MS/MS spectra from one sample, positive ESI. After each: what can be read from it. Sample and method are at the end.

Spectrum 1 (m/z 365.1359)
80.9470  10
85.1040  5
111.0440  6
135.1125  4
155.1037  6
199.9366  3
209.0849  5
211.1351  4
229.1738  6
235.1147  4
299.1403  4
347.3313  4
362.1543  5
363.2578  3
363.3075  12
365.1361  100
The ion is C20H22NaO5+. Another ion of the same compound would help confirm this. Elutes at 403 s.

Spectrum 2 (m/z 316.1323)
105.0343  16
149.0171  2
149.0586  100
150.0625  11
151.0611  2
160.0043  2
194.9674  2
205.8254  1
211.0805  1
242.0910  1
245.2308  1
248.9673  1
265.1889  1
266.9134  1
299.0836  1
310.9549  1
Tentative formulas, best first: C13H22N3O4S+ 0.12. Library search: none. Elutes at 246 s.

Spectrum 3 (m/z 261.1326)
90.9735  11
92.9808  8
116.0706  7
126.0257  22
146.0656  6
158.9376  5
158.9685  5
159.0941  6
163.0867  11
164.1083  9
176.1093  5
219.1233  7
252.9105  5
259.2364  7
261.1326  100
Precursor loses C2H2O to 219.1233. By mass alone: 164.1083 C10H14NO+, 116.0706 C5H10NO2+. No formula scored well. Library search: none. Elutes at 566 s.

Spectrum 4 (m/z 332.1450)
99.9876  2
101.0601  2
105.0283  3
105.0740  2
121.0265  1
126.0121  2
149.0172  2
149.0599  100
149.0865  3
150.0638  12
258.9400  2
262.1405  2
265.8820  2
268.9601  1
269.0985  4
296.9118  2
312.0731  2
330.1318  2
Tentative formulas, best first: C13H22N3O7+ 0.11. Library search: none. Elutes at 193 s.

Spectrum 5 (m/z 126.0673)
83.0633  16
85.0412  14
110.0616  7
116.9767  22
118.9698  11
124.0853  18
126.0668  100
Tentative composition C5H8N3O+. This scan alone may not settle the call. Elutes at 520 s.

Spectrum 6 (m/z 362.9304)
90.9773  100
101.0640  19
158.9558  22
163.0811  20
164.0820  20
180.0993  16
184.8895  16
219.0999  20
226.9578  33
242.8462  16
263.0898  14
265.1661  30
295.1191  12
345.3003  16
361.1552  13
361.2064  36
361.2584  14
Probably not a sample metabolite as such: salt cluster ion, C2H9O10SNa6+. This scan alone may not settle the call. Elutes at 507 s.

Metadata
MS platform: impact
Method: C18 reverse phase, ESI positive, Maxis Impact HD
Run type: blank
Data set: Malawi Legume Study
